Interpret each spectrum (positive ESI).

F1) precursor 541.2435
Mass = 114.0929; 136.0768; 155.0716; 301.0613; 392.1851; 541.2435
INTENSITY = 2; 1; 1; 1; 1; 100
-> Tentative composition C22H46KO10S+. This ion alone may not settle the call. RT = 2.9 min

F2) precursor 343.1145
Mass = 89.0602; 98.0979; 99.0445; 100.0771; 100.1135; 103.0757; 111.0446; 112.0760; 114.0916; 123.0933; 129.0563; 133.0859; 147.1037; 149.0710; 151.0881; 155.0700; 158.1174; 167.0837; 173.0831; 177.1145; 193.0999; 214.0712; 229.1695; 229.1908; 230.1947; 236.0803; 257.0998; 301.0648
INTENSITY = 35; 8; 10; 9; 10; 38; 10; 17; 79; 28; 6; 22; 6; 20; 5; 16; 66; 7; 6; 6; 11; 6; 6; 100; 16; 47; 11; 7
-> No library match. No confident formula. By mass alone: 111.0446 C6H7O2+, 103.0757 C5H11O2+, 99.0445 C5H7O2+, 89.0602 C4H9O2+. Commonly read as 89.0602 (polyethylene glycol unit), though other structures fit. RT = 3.0 min

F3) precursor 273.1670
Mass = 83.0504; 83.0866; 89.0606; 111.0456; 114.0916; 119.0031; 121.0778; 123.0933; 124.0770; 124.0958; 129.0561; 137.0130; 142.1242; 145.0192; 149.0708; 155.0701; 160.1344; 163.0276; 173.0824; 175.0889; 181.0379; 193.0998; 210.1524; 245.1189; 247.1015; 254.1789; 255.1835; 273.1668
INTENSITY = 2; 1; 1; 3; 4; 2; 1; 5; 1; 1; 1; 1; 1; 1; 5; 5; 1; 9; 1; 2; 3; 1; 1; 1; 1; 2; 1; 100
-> The ion is C12H26NaO5+. This ion alone may not settle the call. RT = 3.1 min

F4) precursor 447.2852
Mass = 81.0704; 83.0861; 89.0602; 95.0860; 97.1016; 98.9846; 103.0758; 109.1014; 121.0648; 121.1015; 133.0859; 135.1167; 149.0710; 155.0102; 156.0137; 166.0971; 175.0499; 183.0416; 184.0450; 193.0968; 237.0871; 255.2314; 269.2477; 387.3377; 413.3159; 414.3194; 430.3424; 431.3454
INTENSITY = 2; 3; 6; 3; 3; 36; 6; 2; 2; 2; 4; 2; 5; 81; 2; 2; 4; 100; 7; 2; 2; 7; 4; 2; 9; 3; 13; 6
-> Tentative composition C23H44O6P+. This ion alone may not settle the call. Estimated probability 0.64. RT = 7.5 min.
Peak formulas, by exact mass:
- 255.2314 C16H31O2+
- 183.0416 C5H12O5P+
- 155.0102 C3H8O5P+
- 103.0758 C5H11O2+
- 98.9846 H4O4P+

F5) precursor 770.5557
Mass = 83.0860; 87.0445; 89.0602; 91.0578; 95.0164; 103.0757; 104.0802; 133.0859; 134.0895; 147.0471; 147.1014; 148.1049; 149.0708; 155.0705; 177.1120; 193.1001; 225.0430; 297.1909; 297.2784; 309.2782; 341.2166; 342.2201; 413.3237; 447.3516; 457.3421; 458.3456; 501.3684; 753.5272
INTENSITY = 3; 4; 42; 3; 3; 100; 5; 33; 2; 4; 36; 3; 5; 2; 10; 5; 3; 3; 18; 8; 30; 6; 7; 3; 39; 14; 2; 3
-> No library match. No confident formula. By mass alone: 103.0757 C5H11O2+, 89.0602 C4H9O2+. Commonly read as 89.0602 (polyethylene glycol unit), though other structures fit. RT = 8.3 min

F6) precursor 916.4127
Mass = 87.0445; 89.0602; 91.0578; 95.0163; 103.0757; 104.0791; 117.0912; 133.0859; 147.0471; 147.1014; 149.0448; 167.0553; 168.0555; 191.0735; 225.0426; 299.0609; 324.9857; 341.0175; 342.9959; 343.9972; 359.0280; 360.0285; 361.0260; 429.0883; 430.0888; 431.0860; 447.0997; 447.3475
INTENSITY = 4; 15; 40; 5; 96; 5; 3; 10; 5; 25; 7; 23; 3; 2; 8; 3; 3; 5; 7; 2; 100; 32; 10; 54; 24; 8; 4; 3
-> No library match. No confident formula. By mass alone: 103.0757 C5H11O2+, 89.0602 C4H9O2+. Commonly read as 89.0602 (polyethylene glycol unit), though other structures fit. RT = 9.2 min

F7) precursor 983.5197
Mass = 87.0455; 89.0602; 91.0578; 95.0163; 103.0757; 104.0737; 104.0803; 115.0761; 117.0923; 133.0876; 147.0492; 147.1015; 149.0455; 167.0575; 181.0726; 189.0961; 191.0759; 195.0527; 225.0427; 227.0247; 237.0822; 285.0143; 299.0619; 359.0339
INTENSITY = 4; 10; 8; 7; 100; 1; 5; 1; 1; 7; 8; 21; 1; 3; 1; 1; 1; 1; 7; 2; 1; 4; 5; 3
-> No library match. No confident formula. By mass alone: 103.0757 C5H11O2+, 89.0602 C4H9O2+. RT = 10.7 min

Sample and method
Sample origin: Homo sapiens
Mass spectrometer: Q Exactive
Study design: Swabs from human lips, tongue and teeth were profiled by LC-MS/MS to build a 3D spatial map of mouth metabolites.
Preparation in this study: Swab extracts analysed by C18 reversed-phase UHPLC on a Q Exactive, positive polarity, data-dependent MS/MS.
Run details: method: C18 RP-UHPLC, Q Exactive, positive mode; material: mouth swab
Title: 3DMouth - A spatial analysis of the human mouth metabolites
